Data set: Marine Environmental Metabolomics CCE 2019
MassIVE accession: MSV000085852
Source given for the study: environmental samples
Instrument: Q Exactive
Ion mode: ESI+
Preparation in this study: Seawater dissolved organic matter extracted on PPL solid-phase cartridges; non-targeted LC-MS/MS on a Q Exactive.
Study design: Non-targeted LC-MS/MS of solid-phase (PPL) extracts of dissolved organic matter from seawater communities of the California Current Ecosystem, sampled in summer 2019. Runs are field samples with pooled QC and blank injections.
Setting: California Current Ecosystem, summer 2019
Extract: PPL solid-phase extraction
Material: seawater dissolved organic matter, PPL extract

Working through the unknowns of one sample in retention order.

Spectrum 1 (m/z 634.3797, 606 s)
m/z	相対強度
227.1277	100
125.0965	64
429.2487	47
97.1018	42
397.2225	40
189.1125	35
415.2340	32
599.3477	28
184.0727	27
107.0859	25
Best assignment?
Likely formula C31H52O12 ([M+NH4]+, ion C31H56NO12+).
Assigned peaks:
  97.1018 = C7H13+
  107.0859 = C8H11+
  125.0965 = C8H13O+
  184.0727 = C9H12O4+•
  189.1125 = C9H17O4+
  227.1277 = C12H19O4+
  397.2225 = C21H33O7+
  415.2340 = C21H35O8+
  429.2487 = C22H37O8+

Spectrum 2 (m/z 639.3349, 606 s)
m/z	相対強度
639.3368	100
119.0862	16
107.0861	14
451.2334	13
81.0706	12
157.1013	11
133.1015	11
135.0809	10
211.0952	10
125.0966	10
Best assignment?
Best ion formula, uncertain: C31H52NaO12+.
Assigned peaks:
  81.0706 = C6H9+
  107.0861 = C8H11+
  119.0862 = C9H11+
  125.0966 = C8H13O+
  133.1015 = C10H13+
  135.0809 = C9H11O+
  157.1013 = C12H13+
  211.0952 = C9H16NaO4+
  451.2334 = C24H35O8+ (C7H17NaO4 lost)
  639.3368 = C31H52NaO12+ precursor

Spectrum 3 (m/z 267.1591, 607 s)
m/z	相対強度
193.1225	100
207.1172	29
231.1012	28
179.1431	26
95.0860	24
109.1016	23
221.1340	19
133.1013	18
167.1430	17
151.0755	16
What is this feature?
Likely formula C15H22O4 ([M+H]+, ion C15H23O4+).
Assigned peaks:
  95.0860 = C7H11+ (C8H12O4 lost)
  109.1016 = C8H13+ (C7H10O4 lost)
  133.1013 = C10H13+ (C5H10O4 lost)
  151.0755 = C9H11O2+ (C6H12O2 lost)
  167.1430 = C11H19O+ (C4H4O3 lost)
  179.1431 = C12H19O+ (C3H4O3 lost)
  193.1225 = C12H17O2+ (C3H6O2 lost)

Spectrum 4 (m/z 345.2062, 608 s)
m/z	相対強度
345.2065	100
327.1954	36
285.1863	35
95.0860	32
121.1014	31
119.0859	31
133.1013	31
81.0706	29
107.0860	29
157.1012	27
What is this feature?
Composition C21H29O4+; not identified further.
Assigned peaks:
  81.0706 = C6H9+
  95.0860 = C7H11+
  107.0860 = C8H11+
  119.0859 = C9H11+
  121.1014 = C9H13+
  133.1013 = C10H13+
  157.1012 = C12H13+ (C9H16O4 lost)
  285.1863 = C19H25O2+ (C2H4O2 lost)
  345.2065 = C21H29O4+ precursor

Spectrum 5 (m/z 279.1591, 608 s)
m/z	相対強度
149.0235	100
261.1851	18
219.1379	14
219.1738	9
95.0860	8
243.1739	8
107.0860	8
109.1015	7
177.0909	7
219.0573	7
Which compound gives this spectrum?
Likely formula C16H22O4 ([M+H]+, ion C16H23O4+). Class: Benzene and substituted derivatives.
Ranked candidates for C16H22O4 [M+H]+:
  Dibutyl phthalate, CCCCOC(=O)c1ccccc1C(=O)OCCCC, p=0.27
  Diisobutyl phthalate, CC(C)COC(=O)c1ccccc1C(=O)OCC(C)C, p=0.07
  Di-tert-butyl phthalate, CC(C)(C)OC(=O)c1ccccc1C(=O)OC(C)(C)C, p=0.06
  di-sec-butyl phthalate, CCC(C)OC(=O)c1ccccc1C(=O)OC(C)CC, p=0.03
  MEHP, CCCCC(CC)COC(=O)c1ccccc1C(=O)O, p=0.03
  something else, p=0.54
Assigned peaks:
  95.0860 = C7H11+ (C9H12O4 lost)
  107.0860 = C8H11+ (C8H12O4 lost)
  109.1015 = C8H13+ (C8H10O4 lost)
  149.0235 = C8H5O3+ (C8H18O lost)
  177.0909 = C11H13O2+ (C5H10O2 lost)
  219.1379 = C14H19O2+ (C2H4O2 lost)

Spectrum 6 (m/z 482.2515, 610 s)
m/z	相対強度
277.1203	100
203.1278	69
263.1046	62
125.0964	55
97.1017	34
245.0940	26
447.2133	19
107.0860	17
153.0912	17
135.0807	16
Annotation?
Best ion formula, uncertain: C22H41ClNO8+.
Assigned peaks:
  97.1017 = C7H13+
  107.0860 = C8H11+
  125.0964 = C8H13O+
  135.0807 = C9H11O+
  153.0912 = C9H13O2+
  203.1278 = C10H19O4+
  245.0940 = C12H18ClO3+
  263.1046 = C12H20ClO4+
  277.1203 = C13H22ClO4+

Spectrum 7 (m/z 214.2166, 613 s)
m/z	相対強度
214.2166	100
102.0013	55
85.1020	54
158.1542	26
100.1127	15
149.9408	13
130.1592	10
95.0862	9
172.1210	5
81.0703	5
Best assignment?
Best ion formula, uncertain: C13H28NO+.
Assigned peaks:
  81.0703 = C6H9+ (C7H19NO lost)
  85.1020 = C6H13+ (C7H15NO lost)
  95.0862 = C7H11+ (C6H17NO lost)
  100.1127 = C6H14N+ (C7H14O lost)
  130.1592 = C8H20N+ (C5H8O lost)
  158.1542 = C9H20NO+ (C4H8 lost)
  214.2166 = C13H28NO+ precursor

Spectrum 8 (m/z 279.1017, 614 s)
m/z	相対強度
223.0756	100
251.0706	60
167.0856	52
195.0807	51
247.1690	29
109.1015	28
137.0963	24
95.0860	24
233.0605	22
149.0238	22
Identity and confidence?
Candidate ion formulas, none certain: C18H15O3+ (75% of fragment height). Under C18H15O3+: assigned ions: 251.0706 C16H11O3+, 233.0605 C16H9O2+, 223.0756 C15H11O2+, 195.0807 C14H11O+, 167.0856 C13H11+, 149.0238 C8H5O3+. Neutral losses: C2H4 to 251.0706, C2H6O to 233.0605.

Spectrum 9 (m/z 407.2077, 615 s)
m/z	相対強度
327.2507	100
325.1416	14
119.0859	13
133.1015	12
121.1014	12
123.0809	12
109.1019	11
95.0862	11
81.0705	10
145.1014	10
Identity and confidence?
By mass alone: 145.1014 C11H13+, 133.1015 C10H13+, 123.0809 C8H11O+, 121.1014 C9H13+, 119.0859 C9H11+, 109.1019 C8H13+, 95.0862 C7H11+, 81.0705 C6H9+.

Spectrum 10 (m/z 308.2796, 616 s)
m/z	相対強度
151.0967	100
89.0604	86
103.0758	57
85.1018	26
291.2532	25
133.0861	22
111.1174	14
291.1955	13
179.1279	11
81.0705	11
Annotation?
Best ion formula, uncertain: C16H38NO4+. This ion alone may not settle the call.
Assigned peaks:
  81.0705 = C6H9+
  85.1018 = C6H13+
  103.0758 = C5H11O2+
  111.1174 = C8H15+ (C8H23NO4 lost)
  151.0967 = C6H15O4+ (C10H23N lost)
  179.1279 = C8H19O4+ (C8H19N lost)
  291.2532 = C16H35O4+ (NH3 lost)

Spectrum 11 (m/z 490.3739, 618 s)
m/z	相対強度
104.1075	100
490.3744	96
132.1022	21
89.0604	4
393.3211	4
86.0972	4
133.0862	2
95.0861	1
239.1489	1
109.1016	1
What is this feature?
Likely LDGCC 16:0, CCCCCCCCCCCCCCCC(=O)OCC(O)COC(OCC[N+](C)(C)C)C(=O)[O-] or a close isomer (C26H51NO7, [M+H]+).
Ranked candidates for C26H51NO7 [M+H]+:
  LDGCC 16:0, CCCCCCCCCCCCCCCC(=O)OCC(O)COC(OCC[N+](C)(C)C)C(=O)[O-], p=0.83
  something else, p=0.17
Assigned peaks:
  104.1075 = C5H14NO+
  132.1022 = C6H14NO2+
  490.3744 = C26H52NO7+ precursor

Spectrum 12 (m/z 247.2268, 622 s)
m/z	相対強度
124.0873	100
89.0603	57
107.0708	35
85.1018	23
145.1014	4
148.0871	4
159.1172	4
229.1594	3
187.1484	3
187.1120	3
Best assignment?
Likely formula C14H30O3 ([M+H]+, ion C14H31O3+).
Assigned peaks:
  85.1018 = C6H13+ (C8H18O3 lost)
  107.0708 = C4H11O3+ (C10H20 lost)

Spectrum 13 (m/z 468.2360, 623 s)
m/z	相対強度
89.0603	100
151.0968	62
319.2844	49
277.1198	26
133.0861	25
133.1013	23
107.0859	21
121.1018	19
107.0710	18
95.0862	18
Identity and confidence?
Candidate ion formulas, none certain: C20H39NO9P+ (86% of fragment height). The first would be C20H38NO9P as [M+H]+. Under C20H39NO9P+: main product ions: 319.2844 C18H39O4+, 151.0968 C6H15O4+, 133.1013 C10H13+, 133.0861 C6H13O3+, 121.1018 C9H13+, 107.0859 C8H11+, 107.0710 C4H11O3+, 95.0862 C7H11+, 89.0603 C4H9O2+.

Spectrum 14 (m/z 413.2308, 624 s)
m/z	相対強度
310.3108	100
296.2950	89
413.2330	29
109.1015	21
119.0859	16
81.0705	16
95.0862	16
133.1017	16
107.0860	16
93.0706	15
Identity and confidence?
Likely formula C18H37O8P ([M+H]+, ion C18H38O8P+). A better scan would help confirm this.
Ranked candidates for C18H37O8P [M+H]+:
  CCCCOCCOP(=O)(OCCOCCCC)OCC(=O)OCCCC (in silico), p=0.14
  something else, p=0.86
Assigned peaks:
  81.0705 = C6H9+
  93.0706 = C7H9+
  95.0862 = C7H11+
  107.0860 = C8H11+
  109.1015 = C8H13+
  119.0859 = C9H11+
  133.1017 = C10H13+
  413.2330 = C18H38O8P+ precursor

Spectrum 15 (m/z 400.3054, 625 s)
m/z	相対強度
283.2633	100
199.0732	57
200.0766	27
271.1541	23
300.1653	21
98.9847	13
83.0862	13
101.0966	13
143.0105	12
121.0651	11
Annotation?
[M+NH4]+ of C22H38O5; a weak lead is Triton X-45(n=4), CC(C)(C)CC(C)(C)c1ccc(OCCOCCOCCOCCO)cc1 or something close to it.
Ranked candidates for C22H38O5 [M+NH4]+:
  Triton X-45(n=4), CC(C)(C)CC(C)(C)c1ccc(OCCOCCOCCOCCO)cc1, p=0.33
  something else, p=0.67
Assigned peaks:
  83.0862 = C6H11+
  101.0966 = C6H13O+
  121.0651 = C8H9O+
  271.1541 = C14H23O5+ (C8H19N lost)
  283.2633 = C18H35O2+ (C4H7NO3 lost)

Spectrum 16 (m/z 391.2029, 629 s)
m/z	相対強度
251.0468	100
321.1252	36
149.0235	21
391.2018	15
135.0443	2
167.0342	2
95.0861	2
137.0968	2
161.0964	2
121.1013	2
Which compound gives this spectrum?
Likely formula C22H31O4P ([M+H]+, ion C22H32O4P+). Class: Organic phosphoric acids and derivatives.
Ranked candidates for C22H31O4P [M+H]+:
  bis[4-(2-methylbutan-2-yl)phenyl] hydrogen phosphate, CCC(C)(C)c1ccc(OP(=O)(O)Oc2ccc(C(C)(C)CC)cc2)cc1, p=0.11
  something else, p=0.89
Assigned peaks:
  251.0468 = C12H12O4P+ (C10H20 lost)
  321.1252 = C17H22O4P+ (C5H10 lost)
  391.2018 = C22H32O4P+ precursor

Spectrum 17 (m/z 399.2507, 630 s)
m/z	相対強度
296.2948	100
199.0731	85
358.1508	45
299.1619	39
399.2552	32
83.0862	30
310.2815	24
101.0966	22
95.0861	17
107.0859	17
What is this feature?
[M+H]+ of C18H39O7P, probably Tri(butoxyethyl)phosphate, CCCCOCCOP(=O)(OCCOCCCC)OCCOCCCC. Class: Organic phosphoric acids and derivatives.
Ranked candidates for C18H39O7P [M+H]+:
  Tri(butoxyethyl)phosphate, CCCCOCCOP(=O)(OCCOCCCC)OCCOCCCC, p=0.84
  something else, p=0.16
Assigned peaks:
  83.0862 = C6H11+
  95.0861 = C7H11+
  101.0966 = C6H13O+ (piece *CCOCCCC)
  107.0859 = C8H11+
  199.0731 = C6H16O5P+
  299.1619 = C12H28O6P+ (piece *OP(=O)(OCCOCCCC)OCCOCCCC)
  399.2552 = C18H40O7P+ precursor

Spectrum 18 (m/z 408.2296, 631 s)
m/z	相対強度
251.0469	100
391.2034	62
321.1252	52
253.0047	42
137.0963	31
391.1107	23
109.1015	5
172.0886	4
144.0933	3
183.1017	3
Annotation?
Likely formula C22H31O4P ([M+NH4]+, ion C22H35NO4P+). Class: Organic phosphoric acids and derivatives.
Assigned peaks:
  109.1015 = C8H13+
  137.0963 = C9H13O+
  251.0469 = C12H12O4P+ (C10H23N lost)
  321.1252 = C17H22O4P+ (C5H13N lost)
  391.2034 = C22H32O4P+ (NH3 lost)

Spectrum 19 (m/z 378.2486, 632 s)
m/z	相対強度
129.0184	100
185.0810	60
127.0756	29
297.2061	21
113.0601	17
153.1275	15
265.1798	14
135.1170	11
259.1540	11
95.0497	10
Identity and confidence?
[M+NH4]+ of C18H32O7; a weak lead is Tributyl citrate, CCCCOC(=O)CC(O)(CC(=O)OCCCC)C(=O)OCCCC or something close to it.
Assigned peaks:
  95.0497 = C6H7O+
  113.0601 = C6H9O2+
  127.0756 = C7H11O2+
  129.0184 = C5H5O4+
  135.1170 = C10H15+
  153.1275 = C10H17O+
  185.0810 = C9H13O4+ (C9H23NO3 lost)
  259.1540 = C13H23O5+ (C5H13NO2 lost)
  265.1798 = C16H25O3+ (C2H11NO4 lost)
  297.2061 = C17H29O4+ (CH7NO3 lost)

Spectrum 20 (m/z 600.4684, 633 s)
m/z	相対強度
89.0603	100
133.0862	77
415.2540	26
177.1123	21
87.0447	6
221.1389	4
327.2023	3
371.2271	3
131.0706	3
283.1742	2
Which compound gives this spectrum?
Likely Polidocanol, CCCCCCCCCCCCOCCOCCOCCOCCOCCOCCOCCOCCOCCO or a close isomer (C30H62O10, [M+NH4]+). Class: Organooxygen compounds.
Ranked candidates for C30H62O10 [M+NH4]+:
  Polidocanol, CCCCCCCCCCCCOCCOCCOCCOCCOCCOCCOCCOCCOCCO, p=0.86
  something else, p=0.14
Assigned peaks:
  87.0447 = C4H7O2+
  89.0603 = C4H9O2+
  133.0862 = C6H13O3+
  177.1123 = C8H17O4+
  221.1389 = C10H21O5+
  415.2540 = C18H39O10+ (C12H27N lost)

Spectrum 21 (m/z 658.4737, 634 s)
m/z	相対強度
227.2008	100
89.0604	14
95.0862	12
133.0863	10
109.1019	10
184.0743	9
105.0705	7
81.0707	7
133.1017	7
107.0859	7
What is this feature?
[M+NH4]+ of C32H64O12; a weak lead is CCCCCCCCCCCC(=O)OCCOCCOCCOCCOCCOCCOCCOCCOCCOCCO or something close to it.
Ranked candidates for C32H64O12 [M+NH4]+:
  CCCCCCCCCCCC(=O)OCCOCCOCCOCCOCCOCCOCCOCCOCCOCCO, p=0.51
  something else, p=0.49
Assigned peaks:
  81.0707 = C6H9+
  89.0604 = C4H9O2+
  95.0862 = C7H11+
  105.0705 = C8H9+
  107.0859 = C8H11+
  109.1019 = C8H13+
  133.0863 = C6H13O3+
  133.1017 = C10H13+
  227.2008 = C14H27O2+

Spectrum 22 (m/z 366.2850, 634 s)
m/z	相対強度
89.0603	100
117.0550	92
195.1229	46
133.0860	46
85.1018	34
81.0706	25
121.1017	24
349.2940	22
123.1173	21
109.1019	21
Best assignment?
Likely formula C18H36O6 ([M+NH4]+, ion C18H40NO6+).
Assigned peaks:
  81.0706 = C6H9+
  85.1018 = C6H13+
  89.0603 = C4H9O2+
  109.1019 = C8H13+
  117.0550 = C5H9O3+
  121.1017 = C9H13+
  123.1173 = C9H15+
  133.0860 = C6H13O3+
  195.1229 = C8H19O5+ (C10H21NO lost)

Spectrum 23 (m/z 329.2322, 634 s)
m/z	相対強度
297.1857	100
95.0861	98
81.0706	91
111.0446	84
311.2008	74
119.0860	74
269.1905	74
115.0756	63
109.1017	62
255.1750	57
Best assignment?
Best ion formula, uncertain: C18H33O5+.
Assigned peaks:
  81.0706 = C6H9+
  95.0861 = C7H11+
  109.1017 = C8H13+
  111.0446 = C6H7O2+
  115.0756 = C6H11O2+
  119.0860 = C9H11+

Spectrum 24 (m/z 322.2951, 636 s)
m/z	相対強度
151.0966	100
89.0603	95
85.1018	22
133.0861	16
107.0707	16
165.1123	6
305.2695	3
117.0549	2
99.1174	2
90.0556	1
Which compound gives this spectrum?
[M+NH4]+ of C17H36O4; a weak lead is 2-[2-(2-undecoxyethoxy)ethoxy]ethanol, CCCCCCCCCCCOCCOCCOCCO or something close to it. Class: Organooxygen compounds.
Ranked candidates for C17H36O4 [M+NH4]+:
  2-[2-(2-undecoxyethoxy)ethoxy]ethanol, CCCCCCCCCCCOCCOCCOCCO, p=0.69
  2-[2-[2-(9-methyldecoxy)ethoxy]ethoxy]ethanol, CC(C)CCCCCCCCOCCOCCOCCO, p=0.07
  something else, p=0.24
Assigned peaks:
  85.1018 = C6H13+
  107.0707 = C4H11O3+
  151.0966 = C6H15O4+ (C11H25N lost)
  165.1123 = C7H17O4+ (C10H23N lost)

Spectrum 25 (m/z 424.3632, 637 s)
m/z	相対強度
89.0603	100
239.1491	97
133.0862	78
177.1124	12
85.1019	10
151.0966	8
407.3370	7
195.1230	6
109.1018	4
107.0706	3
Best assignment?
Likely Laureth-5, CCCCCCCCCCCCOCCOCCOCCOCCOCCO or a close isomer (C22H46O6, [M+NH4]+). Class: Organooxygen compounds.
Ranked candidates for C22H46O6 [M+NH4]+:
  Laureth-5, CCCCCCCCCCCCOCCOCCOCCOCCOCCO, p=0.79
  something else, p=0.21
Assigned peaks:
  85.1019 = C6H13+
  109.1018 = C8H13+
  151.0966 = C6H15O4+
  195.1230 = C8H19O5+
  239.1491 = C10H23O6+ (C12H27N lost)
  407.3370 = C22H47O6+ (NH3 lost)

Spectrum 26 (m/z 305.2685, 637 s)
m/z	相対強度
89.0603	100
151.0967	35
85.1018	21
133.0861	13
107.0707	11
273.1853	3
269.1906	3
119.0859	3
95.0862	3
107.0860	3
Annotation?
[M+H]+ of C17H36O4; a weak lead is 2-[2-(2-undecoxyethoxy)ethoxy]ethanol, CCCCCCCCCCCOCCOCCOCCO or something close to it. Class: Organooxygen compounds.
Ranked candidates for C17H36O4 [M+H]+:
  2-[2-(2-undecoxyethoxy)ethoxy]ethanol, CCCCCCCCCCCOCCOCCOCCO, p=0.70
  2-[2-[2-(8-methyldecoxy)ethoxy]ethoxy]ethanol, CCC(C)CCCCCCCOCCOCCOCCO, p=0.03
  something else, p=0.27
Assigned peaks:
  85.1018 = C6H13+
  107.0707 = C4H11O3+ (C13H26O lost)
  151.0967 = C6H15O4+ (C11H22 lost)

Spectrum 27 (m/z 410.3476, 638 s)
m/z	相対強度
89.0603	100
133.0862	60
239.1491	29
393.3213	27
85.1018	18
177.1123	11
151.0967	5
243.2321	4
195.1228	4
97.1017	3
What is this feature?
[M+NH4]+ of C21H44O6; a weak lead is 2-[2-[2-[2-(2-undecoxyethoxy)ethoxy]ethoxy]ethoxy]ethanol, CCCCCCCCCCCOCCOCCOCCOCCOCCO or something close to it. Class: Organooxygen compounds.
Ranked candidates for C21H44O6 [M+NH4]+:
  2-[2-[2-[2-(2-undecoxyethoxy)ethoxy]ethoxy]ethoxy]ethanol, CCCCCCCCCCCOCCOCCOCCOCCOCCO, p=0.66
  CC(C)CCCCCCCCOCCOCCOCCOCCOCCO, p=0.05
  something else, p=0.29
Assigned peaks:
  85.1018 = C6H13+
  151.0967 = C6H15O4+
  239.1491 = C10H23O6+ (C11H25N lost)
  393.3213 = C21H45O6+ (NH3 lost)

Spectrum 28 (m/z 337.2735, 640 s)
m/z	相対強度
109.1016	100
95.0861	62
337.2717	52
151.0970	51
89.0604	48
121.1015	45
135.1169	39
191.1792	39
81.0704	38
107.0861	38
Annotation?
By mass alone: 135.1169 C10H15+, 121.1015 C9H13+, 109.1016 C8H13+, 107.0861 C8H11+, 95.0861 C7H11+, 89.0604 C4H9O2+, 81.0704 C6H9+.

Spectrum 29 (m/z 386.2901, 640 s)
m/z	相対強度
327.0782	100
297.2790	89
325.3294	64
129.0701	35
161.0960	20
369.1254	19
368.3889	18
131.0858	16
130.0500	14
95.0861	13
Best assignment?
Best ion formula, uncertain: C21H40NO5+.

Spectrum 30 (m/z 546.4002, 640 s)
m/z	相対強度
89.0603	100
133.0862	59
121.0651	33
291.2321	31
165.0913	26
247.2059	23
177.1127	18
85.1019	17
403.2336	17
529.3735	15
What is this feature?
[M+NH4]+ of C29H52O8; a weak lead is CCCCCCCCCc1ccc(OCCOCCOCCOCCOCCOCCOCCO)cc1 or something close to it. Class: Benzene and substituted derivatives.
Ranked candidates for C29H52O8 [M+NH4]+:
  CCCCCCCCCc1ccc(OCCOCCOCCOCCOCCOCCOCCO)cc1, p=0.22
  CCCCCCC(C)(C)c1ccc(OCCOCCOCCOCCOCCOCCOCCO)cc1, p=0.18
  something else, p=0.60
Assigned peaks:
  85.1019 = C6H13+
  121.0651 = C8H9O+
  165.0913 = C10H13O2+
  247.2059 = C17H27O+
  291.2321 = C19H31O2+
  403.2336 = C20H35O8+ (C9H21N lost)
